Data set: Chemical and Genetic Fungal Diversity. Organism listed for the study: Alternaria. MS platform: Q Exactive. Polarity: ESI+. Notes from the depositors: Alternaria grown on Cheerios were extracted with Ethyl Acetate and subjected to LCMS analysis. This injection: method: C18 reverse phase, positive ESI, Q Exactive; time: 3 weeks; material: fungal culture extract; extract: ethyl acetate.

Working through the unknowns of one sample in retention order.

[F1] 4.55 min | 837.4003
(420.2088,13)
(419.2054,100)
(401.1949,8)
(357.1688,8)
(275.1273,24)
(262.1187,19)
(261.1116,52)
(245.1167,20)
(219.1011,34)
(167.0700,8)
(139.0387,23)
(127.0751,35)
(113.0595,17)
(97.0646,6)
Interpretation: The ion at 419.2054 would be the monomer if this is a proton-bound dimer. Fragments with one fitting formula: 139.0387 C7H7O3+, 127.0751 C7H11O2+, 113.0595 C6H9O2+, 97.0646 C6H9O+. No formula scored well. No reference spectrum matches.

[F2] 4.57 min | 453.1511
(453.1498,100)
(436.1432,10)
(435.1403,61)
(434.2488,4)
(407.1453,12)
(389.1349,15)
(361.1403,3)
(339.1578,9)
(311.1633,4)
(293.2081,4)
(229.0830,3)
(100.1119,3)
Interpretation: Ion formula probably C23H26NaO8+. (p = 0.83).
Assigned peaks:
  453.1498 = C23H26NaO8+ (precursor)
  435.1403 = C23H24NaO7+ loss of H2O
  407.1453 = C22H24NaO6+ loss of CH2O2
  389.1349 = C22H22NaO5+ loss of CH2O2 + H2O
  361.1403 = C21H22NaO4+ loss of C2H4O4
  339.1578 = C21H23O4+
  311.1633 = C20H23O3+
  229.0830 = C12H14NaO3+

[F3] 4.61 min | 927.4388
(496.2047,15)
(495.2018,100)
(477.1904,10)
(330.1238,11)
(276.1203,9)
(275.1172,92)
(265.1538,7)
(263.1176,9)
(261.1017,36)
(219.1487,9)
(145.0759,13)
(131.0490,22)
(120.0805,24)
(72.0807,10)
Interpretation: Fragments with one fitting formula: 145.0759 C9H9N2+, 120.0805 C8H10N+, 72.0807 C4H10N+. No formula scored well. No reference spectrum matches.

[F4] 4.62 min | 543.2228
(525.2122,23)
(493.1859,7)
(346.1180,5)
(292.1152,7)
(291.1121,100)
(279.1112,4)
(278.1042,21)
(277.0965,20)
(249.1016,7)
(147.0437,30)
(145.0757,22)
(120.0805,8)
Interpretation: Ion formula probably C30H31N4O6+. (p = 0.81).
Assigned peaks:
  525.2122 = C30H29N4O5+ loss of H2O
  493.1859 = C29H25N4O4+ loss of CH6O2
  346.1180 = C20H16N3O3+
  291.1121 = C18H15N2O2+
  279.1112 = C17H15N2O2+
  278.1042 = C17H14N2O2+•
  277.0965 = C17H13N2O2+
  249.1016 = C16H13N2O+
  147.0437 = C9H7O2+
  145.0757 = C9H9N2+
  120.0805 = C8H10N+

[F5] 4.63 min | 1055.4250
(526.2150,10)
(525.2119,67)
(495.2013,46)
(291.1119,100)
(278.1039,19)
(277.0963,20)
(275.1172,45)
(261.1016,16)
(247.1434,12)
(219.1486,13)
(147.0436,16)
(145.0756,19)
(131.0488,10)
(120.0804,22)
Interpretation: Fragments with one fitting formula: 145.0756 C9H9N2+, 120.0804 C8H10N+. No formula scored well. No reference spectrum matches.

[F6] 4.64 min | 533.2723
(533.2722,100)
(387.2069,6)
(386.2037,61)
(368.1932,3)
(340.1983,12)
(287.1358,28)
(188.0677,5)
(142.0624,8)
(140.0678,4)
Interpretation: [M+Na]+ of C28H38N4O5; probably Bilaid A, CC(C)C(NC(=O)C(N)Cc1ccccc1)C(=O)NC(C(=O)NC(Cc1ccccc1)C(=O)O)C(C)C or a near isomer. (p = 0.71).
Candidates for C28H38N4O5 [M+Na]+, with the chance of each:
  Bilaid A, CC(C)C(NC(=O)C(N)Cc1ccccc1)C(=O)NC(C(=O)NC(Cc1ccccc1)C(=O)O)C(C)C: 0.71
  none of these: 0.29
Assigned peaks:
  533.2722 = C28H38N4NaO5+ (precursor)
  386.2037 = C19H29N3NaO4+
  368.1932 = C19H27N3NaO3+
  340.1983 = C18H27N3NaO2+
  287.1358 = C14H20N2NaO3+
  188.0677 = C9H11NNaO2+
  142.0624 = C8H9NNa+
  140.0678 = C5H11NNaO2+

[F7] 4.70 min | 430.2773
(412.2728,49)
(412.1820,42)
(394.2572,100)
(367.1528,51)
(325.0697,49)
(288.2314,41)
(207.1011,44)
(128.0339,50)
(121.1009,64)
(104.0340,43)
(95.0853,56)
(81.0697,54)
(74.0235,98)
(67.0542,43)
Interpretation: Ion formula probably C22H40NO7+. This scan alone may not settle the call. (p = 0.53).
Assigned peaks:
  394.2572 = C22H36NO5+ loss of 2 H2O
  288.2314 = C19H30NO+
  207.1011 = C12H15O3+
  128.0339 = C5H6NO3+
  121.1009 = C9H13+
  104.0340 = C3H6NO3+
  95.0853 = C7H11+
  81.0697 = C6H9+
  74.0235 = C2H4NO2+
  67.0542 = C5H7+

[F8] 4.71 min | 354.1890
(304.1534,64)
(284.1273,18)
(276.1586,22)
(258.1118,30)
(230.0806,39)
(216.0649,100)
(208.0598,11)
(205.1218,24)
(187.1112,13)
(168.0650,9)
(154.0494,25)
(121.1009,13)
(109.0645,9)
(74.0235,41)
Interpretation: Ion formula probably C18H28NO6+. Another ion of the same compound would help confirm this. (p = 0.58).
Assigned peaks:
  304.1534 = C17H22NO4+ loss of CH6O2
  284.1273 = C17H18NO3+ loss of CH10O3
  276.1586 = C16H22NO3+ loss of C2H6O3
  258.1118 = C15H16NO3+ loss of C3H12O3
  208.0598 = C10H10NO4+
  205.1218 = C13H17O2+
  187.1112 = C13H15O+
  168.0650 = C8H10NO3+
  154.0494 = C7H8NO3+
  121.1009 = C9H13+
  109.0645 = C7H9O+
  74.0235 = C2H4NO2+
